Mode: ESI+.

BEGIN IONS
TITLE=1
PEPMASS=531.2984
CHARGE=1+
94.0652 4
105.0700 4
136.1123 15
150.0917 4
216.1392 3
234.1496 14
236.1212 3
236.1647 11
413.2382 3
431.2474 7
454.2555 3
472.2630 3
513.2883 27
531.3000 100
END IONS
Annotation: Neutral losses: H2O to 513.2883. Fragments with one fitting formula: 150.0917 C9H12NO+, 136.1123 C9H14N+, 105.0700 C8H9+, 94.0652 C6H8N+. Retention 431 s.

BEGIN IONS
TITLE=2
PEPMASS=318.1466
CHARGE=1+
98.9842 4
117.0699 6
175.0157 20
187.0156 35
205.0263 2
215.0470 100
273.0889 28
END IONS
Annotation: Neutral losses: C2H7N to 273.0889. Formula candidates: C14H25NO5P+, score 0.77; C19H21NNaO2+, score 0.11. The first would be C14H24NO5P as [M+H]+. Under C14H25NO5P+: assigned ions: 273.0889 C12H18O5P+, 215.0470 C9H12O4P+, 187.0156 C7H8O4P+, 175.0157 C6H8O4P+, 117.0699 C9H9+. Retention 435 s.

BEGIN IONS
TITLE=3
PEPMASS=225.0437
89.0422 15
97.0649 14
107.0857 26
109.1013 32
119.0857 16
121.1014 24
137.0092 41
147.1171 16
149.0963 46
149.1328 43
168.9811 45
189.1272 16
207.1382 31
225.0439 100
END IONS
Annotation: Neutral losses: C4H8 to 168.9811. Fragments with one fitting formula: 97.0649 C6H9O+. Retention 438 s.

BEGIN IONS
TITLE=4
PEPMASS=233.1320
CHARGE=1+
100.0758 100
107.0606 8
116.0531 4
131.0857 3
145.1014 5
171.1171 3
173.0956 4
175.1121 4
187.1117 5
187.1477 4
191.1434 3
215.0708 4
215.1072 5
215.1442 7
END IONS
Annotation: Best ion formula, uncertain: C18H17+. This spectrum alone may not be enough to confirm it. Much of the strong signal is not assigned to this ion. Retention 445 s.

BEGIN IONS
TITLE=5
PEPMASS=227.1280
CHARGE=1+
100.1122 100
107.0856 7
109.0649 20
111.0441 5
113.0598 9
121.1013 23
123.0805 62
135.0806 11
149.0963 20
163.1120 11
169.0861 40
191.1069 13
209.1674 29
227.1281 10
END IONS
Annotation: Ion C12H19O4+, likely [M+H]+ of C12H18O4; structure open. Retention 441 s.
Peaks:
- m/z 227.1281 C12H19O4+ precursor
- m/z 191.1069 C12H15O2+
- m/z 169.0861 C9H13O3+
- m/z 163.1120 C11H15O+
- m/z 149.0963 C10H13O+
- m/z 135.0806 C9H11O+
- m/z 123.0805 C8H11O+
- m/z 121.1013 C9H13+
- m/z 113.0598 C6H9O2+
- m/z 111.0441 C6H7O2+
- m/z 109.0649 C7H9O+
- m/z 107.0856 C8H11+

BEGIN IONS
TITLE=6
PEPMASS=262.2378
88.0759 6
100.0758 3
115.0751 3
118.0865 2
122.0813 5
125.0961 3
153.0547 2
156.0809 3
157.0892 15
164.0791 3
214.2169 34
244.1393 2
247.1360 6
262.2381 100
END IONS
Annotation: Ion C14H32NO3+, likely [M+H]+ of C14H31NO3; structure open. Retention 439 s.
Peaks:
- m/z 262.2381 C14H32NO3+ precursor
- m/z 214.2169 C13H28NO+
- m/z 125.0961 C8H13O+
- m/z 122.0813 C4H12NO3+
- m/z 118.0865 C5H12NO2+
- m/z 115.0751 C6H11O2+
- m/z 100.0758 C5H10NO+
- m/z 88.0759 C4H10NO+

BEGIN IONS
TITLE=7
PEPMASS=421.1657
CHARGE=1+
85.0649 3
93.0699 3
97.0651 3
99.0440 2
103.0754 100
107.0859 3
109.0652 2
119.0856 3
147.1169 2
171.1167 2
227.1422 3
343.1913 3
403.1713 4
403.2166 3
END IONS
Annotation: Fragments with one fitting formula: 103.0754 C5H11O2+. Formula candidates: C26H21N4O2+, score 0.27; C25H25O6+, score 0.11. Retention 441 s.

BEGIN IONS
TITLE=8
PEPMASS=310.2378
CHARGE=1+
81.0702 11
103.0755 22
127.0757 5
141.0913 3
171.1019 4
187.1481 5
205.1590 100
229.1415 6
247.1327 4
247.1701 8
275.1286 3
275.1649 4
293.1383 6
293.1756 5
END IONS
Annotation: Ion C18H32NO3+, likely [M+NH4]+ of C18H28O3; structure open. Retention 445 s.
Peaks:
- m/z 247.1701 C16H23O2+
- m/z 205.1590 C14H21O+
- m/z 127.0757 C7H11O2+
- m/z 103.0755 C5H11O2+
- m/z 81.0702 C6H9+

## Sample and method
Source given for the study: environmental samples
Mass spectrometer: Q Exactive
Material: reef water dissolved organic matter
Setting: coral reef
Data set: Moorea2021 Diel PearlJam Recharge
Repository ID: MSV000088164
